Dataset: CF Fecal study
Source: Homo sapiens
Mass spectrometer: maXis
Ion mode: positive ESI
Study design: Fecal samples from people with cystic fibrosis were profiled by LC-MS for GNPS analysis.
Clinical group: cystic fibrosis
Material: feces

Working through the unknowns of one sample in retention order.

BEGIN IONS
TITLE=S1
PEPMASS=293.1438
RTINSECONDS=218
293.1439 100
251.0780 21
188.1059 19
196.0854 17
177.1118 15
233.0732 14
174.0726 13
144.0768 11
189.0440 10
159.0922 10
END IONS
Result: No confident match or formula.

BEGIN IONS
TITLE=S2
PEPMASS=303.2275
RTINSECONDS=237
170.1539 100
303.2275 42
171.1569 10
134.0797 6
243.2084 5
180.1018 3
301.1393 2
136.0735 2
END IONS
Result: Likely formula C15H30N2O4 ([M+H]+, ion C15H31N2O4+). Confidence 0.86.
Fragment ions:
- m/z 170.1539 C10H20NO+
- m/z 243.2084 C13H27N2O2+ loss of C2H4O2
- m/z 303.2275 precursor
Structure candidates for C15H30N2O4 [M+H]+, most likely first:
- CCCCCCCC(=O)NCCN(CCO)CCC(=O)O (0.48)
- not listed (0.52)

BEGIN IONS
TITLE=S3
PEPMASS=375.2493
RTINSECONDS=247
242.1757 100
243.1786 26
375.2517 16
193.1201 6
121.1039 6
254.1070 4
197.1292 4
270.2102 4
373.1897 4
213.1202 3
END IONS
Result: Best ion formula, uncertain: C18H35N2O6+. Confidence 0.56.
Fragment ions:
- m/z 197.1292 C10H17N2O2+
- m/z 242.1757 C13H24NO3+
- m/z 375.2517 precursor

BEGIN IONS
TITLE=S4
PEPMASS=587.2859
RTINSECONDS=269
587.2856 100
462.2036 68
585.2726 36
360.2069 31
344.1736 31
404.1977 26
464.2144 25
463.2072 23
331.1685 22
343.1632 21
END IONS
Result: Likely formula C33H38N4O6 ([M+H]+, ion C33H39N4O6+). Likely class: Tetrapyrroles and derivatives. Confidence 0.87.
Fragment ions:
- m/z 331.1685 C23H23O2+
- m/z 360.2069 C23H26N3O+
- m/z 404.1977 C24H26N3O3+
- m/z 464.2144 C26H30N3O5+
- m/z 587.2856 precursor
Structure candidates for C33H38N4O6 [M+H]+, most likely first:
- C=CC1=C(C)C(=O)NC1=CC1=NC(=Cc2[nH]c(CC3NC(=O)C(CC)=C3C)c(C)c2CCC(=O)O)C(CCC(=O)O)=C1C (in silico) (0.12)
- not listed (0.88)

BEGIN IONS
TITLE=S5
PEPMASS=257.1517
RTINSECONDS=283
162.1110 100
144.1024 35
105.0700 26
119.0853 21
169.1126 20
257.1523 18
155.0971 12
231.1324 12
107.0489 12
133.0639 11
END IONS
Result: Low-mass fragments fit 144.1024 C7H14NO2+, 119.0853 C9H11+, 105.0700 C8H9+.

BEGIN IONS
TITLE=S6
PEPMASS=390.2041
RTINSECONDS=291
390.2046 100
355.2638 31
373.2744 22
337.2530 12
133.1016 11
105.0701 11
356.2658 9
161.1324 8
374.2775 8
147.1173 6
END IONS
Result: Low-mass fragments fit 161.1324 C12H17+, 147.1173 C11H15+, 133.1016 C10H13+, 105.0701 C8H9+.

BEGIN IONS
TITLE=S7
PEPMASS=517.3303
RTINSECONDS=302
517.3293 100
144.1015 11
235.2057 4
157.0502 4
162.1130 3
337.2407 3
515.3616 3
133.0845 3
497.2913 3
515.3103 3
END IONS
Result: Low-mass fragments fit 162.1130 C7H16NO3+.

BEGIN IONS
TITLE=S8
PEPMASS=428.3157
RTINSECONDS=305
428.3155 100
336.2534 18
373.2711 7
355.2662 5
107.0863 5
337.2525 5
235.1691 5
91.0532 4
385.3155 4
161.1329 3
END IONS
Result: Best ion formula, uncertain: C27H42NO3+. Confidence 0.80.
Fragment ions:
- m/z 91.0532 C7H7+
- m/z 107.0863 C8H11+
- m/z 161.1329 C12H17+
- m/z 235.1691 C15H23O2+
- m/z 336.2534 C20H34NO3+ loss of C7H8
- m/z 337.2525 C24H33O+ loss of C3H9NO2
- m/z 373.2711 C24H37O3+ loss of C3H5N
- m/z 428.3155 precursor
Structure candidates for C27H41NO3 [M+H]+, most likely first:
- CCC1=CC2CCC34CC35CCC(NC)C(C)(C)C5CC(OC(C)=O)C4C2(C)CC1=O (0.05)
- CNC1CCC23CC24CCC2(C)C(C(=O)COC(C)=O)=CCC2(C)C4CCC3C1(C)C (0.05)
- not listed (0.90)

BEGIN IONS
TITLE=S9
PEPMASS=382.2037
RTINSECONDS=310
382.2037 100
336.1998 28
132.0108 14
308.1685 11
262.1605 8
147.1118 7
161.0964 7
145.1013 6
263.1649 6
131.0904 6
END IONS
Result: Best ion formula, uncertain: C20H32NO4S+. Confidence 0.56.
Fragment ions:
- m/z 132.0108 C4H6NO2S+
- m/z 145.1013 C11H13+
- m/z 161.0964 C11H13O+
- m/z 263.1649 C16H23O3+
- m/z 308.1685 C17H26NO2S+ loss of C3H6O2
- m/z 336.1998 C19H30NO2S+ loss of CH2O2
- m/z 382.2037 precursor
Structure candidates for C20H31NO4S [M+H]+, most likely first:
- C=C1CCCC2(C)CC3OC(=O)C(CNC4(C)CCS(=O)(=O)C4)C3CC12 (0.35)
- CC12CCC(OS(N)(=O)=O)CC1=CCC1C2CCC2(C)C(C=O)CCC12 (0.04)
- not listed (0.61)

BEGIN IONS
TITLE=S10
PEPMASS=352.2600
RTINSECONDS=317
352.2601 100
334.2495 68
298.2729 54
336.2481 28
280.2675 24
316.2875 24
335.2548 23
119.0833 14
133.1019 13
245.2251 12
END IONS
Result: Best ion formula, uncertain: C19H34N3O3+.

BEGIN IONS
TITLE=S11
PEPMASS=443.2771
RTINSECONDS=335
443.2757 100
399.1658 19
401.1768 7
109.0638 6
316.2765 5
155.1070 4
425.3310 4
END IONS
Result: The ion is C25H40NaO5+. This ion alone may not settle the call.

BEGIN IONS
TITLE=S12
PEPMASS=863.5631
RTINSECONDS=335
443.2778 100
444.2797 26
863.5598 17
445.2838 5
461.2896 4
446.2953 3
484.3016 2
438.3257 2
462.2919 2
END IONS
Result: Best ion formula, uncertain: C50H80NaO10+. Confidence 0.54.

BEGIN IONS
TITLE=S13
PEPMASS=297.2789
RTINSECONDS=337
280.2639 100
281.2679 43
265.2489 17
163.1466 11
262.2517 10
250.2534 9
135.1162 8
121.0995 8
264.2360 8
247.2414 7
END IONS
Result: Best ion formula, uncertain: C19H37O2+. May be an in-source fragment. Much of the strong signal is not assigned to this ion.

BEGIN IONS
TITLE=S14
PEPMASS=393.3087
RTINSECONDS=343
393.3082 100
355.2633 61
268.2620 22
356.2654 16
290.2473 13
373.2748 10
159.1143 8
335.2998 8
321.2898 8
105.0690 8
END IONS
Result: Best ion formula, uncertain: C21H42N2NaO3+. This ion alone may not settle the call.

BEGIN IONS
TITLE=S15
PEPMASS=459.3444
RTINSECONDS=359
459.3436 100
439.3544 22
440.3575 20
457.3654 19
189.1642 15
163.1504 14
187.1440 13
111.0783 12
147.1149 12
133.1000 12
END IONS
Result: Best ion formula, uncertain: C29H47O4+. Much of the strong signal is not assigned to this ion.

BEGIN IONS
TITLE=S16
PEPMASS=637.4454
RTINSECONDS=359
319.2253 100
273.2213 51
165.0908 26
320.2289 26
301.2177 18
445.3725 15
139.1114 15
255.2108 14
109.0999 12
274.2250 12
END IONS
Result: Best ion formula, uncertain: C40H61O6+. A better scan would help confirm this. Confidence 0.88.
Fragment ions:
- m/z 139.1114 C9H15O+
- m/z 165.0908 C10H13O2+
- m/z 255.2108 C19H27+
- m/z 273.2213 C19H29O+
- m/z 301.2177 C20H29O2+
- m/z 319.2253 C20H31O3+

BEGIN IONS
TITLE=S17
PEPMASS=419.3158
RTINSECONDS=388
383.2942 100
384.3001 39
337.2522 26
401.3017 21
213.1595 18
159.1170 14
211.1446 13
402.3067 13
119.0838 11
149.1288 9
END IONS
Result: Best ion formula, uncertain: C26H43O4+. This ion alone may not settle the call. Confidence 0.83.
Fragment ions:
- m/z 159.1170 C12H15+
- m/z 337.2522 C24H33O+ loss of C2H10O3
- m/z 383.2942 C26H39O2+ loss of 2 H2O

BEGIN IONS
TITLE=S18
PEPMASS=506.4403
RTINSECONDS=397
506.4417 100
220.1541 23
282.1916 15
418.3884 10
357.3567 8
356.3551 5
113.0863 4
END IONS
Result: Tentative formulas, best first: C28H60NO6+ (score 0.23, explains 62%).

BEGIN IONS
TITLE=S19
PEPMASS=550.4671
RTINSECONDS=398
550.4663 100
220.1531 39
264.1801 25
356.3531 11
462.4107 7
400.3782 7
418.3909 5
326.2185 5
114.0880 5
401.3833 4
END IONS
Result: Tentative formulas, best first: C30H64NO7+ (score 0.54, explains 64%). If C30H64NO7+: fragments: 418.3909 C24H52NO4+, 400.3782 C24H50NO3+, 356.3531 C22H46NO2+, 326.2185 C14H32NO7+, 264.1801 C12H26NO5+, 220.1531 C10H22NO4+.

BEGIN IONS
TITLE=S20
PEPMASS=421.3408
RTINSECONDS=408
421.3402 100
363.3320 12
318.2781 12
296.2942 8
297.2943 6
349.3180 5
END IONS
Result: Likely formula C23H46N2O3 ([M+Na]+, ion C23H46N2NaO3+). Likely class: Carboxylic acids and derivatives. Confidence 0.80.
Fragment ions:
- m/z 296.2942 C19H38NO+
- m/z 349.3180 C20H42N2NaO+ loss of C3H4O2
- m/z 363.3320 C21H44N2NaO+ loss of C2H2O2
- m/z 421.3402 precursor
Structure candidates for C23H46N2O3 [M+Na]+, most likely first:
- pendecamaine, CCCCCCCCCCCCCCCC(=O)NCCC[N+](C)(C)CC(=O)[O-] (0.47)
- not listed (0.53)

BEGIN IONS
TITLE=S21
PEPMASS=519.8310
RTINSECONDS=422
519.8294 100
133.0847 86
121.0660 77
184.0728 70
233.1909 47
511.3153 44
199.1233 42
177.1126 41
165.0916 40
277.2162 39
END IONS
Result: Low-mass fragments fit 121.0660 C8H9O+.

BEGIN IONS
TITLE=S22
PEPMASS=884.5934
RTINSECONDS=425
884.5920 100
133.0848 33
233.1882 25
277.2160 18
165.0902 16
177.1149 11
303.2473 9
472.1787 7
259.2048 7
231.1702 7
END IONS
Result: Best ion formula, uncertain: C44H86NO16+. Confidence 0.72.
Fragment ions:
- m/z 133.0848 C6H13O3+
- m/z 165.0902 C10H13O2+
- m/z 177.1149 C11H15NO+•
- m/z 233.1882 C16H25O+
- m/z 259.2048 C18H27O+
- m/z 277.2160 C18H29O2+
- m/z 884.5920 precursor

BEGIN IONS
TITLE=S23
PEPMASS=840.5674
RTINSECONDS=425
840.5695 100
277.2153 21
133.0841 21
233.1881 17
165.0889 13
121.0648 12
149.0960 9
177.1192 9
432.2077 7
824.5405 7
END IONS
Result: Best ion formula, uncertain: C42H82NO15+. Confidence 0.58.
Fragment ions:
- m/z 121.0648 C8H9O+
- m/z 149.0960 C10H13O+
- m/z 277.2153 C18H29O2+
- m/z 432.2077 C16H34NO12+
- m/z 824.5405 C41H78NO15+ loss of CH4
- m/z 840.5695 precursor
Structure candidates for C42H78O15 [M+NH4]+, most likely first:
- Triton X-100.14, CC(C)(C)CC(C)(C)c1ccc(OCCOCCOCCOCCOCCOCCOCCOCCOCCOCCOCCOCCOCCOCCO)cc1 (0.18)
- CCCCCCCCc1ccc(OCCOCCOCCOCCOCCOCCOCCOCCOCCOCCOCCOCCOCCOCCO)cc1 (0.07)
- not listed (0.75)

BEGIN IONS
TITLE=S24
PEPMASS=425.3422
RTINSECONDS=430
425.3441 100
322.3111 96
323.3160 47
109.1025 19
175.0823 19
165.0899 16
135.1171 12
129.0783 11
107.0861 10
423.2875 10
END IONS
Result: Best ion formula, uncertain: C29H45O2+.

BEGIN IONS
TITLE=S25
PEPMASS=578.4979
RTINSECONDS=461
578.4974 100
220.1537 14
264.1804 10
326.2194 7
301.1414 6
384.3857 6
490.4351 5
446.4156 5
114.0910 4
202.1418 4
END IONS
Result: Tentative formulas, best first: C32H68NO7+ (score 0.62, explains 70%). If C32H68NO7+: fragment formulas: 384.3857 C24H50NO2+, 326.2194 C14H32NO7+, 264.1804 C12H26NO5+, 220.1537 C10H22NO4+.

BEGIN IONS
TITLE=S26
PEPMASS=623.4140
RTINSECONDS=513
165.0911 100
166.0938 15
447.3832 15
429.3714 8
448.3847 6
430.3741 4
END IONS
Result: Likely formula C35H58O9 ([M+H]+, ion C35H59O9+). Likely class: Prenol lipids. Confidence 0.89.
Fragment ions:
- m/z 165.0911 C10H13O2+
- m/z 429.3714 C29H49O2+
- m/z 447.3832 C29H51O3+

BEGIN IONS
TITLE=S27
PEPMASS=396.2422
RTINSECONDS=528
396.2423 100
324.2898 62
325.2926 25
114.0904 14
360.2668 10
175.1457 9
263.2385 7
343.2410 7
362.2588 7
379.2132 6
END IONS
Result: Losses from the precursor: HCl to 360.2668.

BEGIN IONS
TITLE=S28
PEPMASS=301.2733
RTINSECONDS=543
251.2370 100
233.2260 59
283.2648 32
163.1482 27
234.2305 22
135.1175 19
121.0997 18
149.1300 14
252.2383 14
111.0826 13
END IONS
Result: Likely formula C18H36O3 ([M+H]+, ion C18H37O3+). Likely class: Fatty Acyls. Confidence 0.83.
Fragment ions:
- m/z 135.1175 C10H15+
- m/z 163.1482 C12H19+
- m/z 233.2260 C17H29+ loss of CH8O3
- m/z 251.2370 C17H31O+ loss of CH6O2
- m/z 283.2648 C18H35O2+ loss of H2O
Structure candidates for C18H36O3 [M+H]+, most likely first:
- methyl 9-hydroxyheptadecanoate, CCCCCCCCC(O)CCCCCCCC(=O)OC (0.15)
- methyl 12-hydroxyheptadecanoate, CCCCCC(O)CCCCCCCCCCC(=O)OC (0.15)
- methyl 10-hydroxyheptadecanoate, CCCCCCCC(O)CCCCCCCCC(=O)OC (0.08)
- methyl 8-hydroxyheptadecanoate, CCCCCCCCCC(O)CCCCCCC(=O)OC (0.08)
- not listed (0.54)

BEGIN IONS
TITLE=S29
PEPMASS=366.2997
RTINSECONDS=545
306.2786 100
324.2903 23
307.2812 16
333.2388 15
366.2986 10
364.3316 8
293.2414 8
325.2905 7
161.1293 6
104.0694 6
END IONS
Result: Tentative formulas, best first: C22H40NO3+ (score 0.51, explains 40%). Top candidate: [M+H]+ of C22H39NO3. If C22H40NO3+: peaks explained: 324.2903 C20H38NO2+, 306.2786 C20H36NO+, 104.0694 C4H10NO2+. Losses from the precursor: C2H2O to 324.2903, C2H4O2 to 306.2786.

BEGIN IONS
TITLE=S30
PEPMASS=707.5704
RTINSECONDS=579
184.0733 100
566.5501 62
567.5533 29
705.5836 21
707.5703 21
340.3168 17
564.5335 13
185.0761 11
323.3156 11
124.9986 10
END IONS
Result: Best ion formula, uncertain: C38H80N2O7P+. Confidence 0.60.
Fragment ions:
- m/z 184.0733 C5H15NO4P+
- m/z 564.5335 C36H70NO3+
- m/z 566.5501 C36H72NO3+
- m/z 707.5703 precursor
